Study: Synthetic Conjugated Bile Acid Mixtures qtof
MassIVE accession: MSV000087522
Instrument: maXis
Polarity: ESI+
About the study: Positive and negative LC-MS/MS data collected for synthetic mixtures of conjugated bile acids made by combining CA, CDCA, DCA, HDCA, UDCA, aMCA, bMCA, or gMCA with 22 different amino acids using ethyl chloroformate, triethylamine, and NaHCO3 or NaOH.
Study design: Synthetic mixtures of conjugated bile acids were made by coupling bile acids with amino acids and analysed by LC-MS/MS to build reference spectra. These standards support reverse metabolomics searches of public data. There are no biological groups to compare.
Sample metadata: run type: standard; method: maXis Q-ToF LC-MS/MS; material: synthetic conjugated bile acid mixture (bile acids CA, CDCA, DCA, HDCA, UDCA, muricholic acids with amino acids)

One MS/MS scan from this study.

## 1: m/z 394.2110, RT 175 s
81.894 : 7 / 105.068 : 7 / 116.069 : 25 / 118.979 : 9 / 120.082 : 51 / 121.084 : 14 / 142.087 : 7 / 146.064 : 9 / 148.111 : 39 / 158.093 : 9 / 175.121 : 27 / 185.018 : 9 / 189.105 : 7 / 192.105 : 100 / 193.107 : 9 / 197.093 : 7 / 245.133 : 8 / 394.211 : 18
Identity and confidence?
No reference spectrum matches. No formula scored well. By mass alone: 120.082 C8H10N+. Commonly read as 120.082 (phenylalanine immonium), though other structures fit.
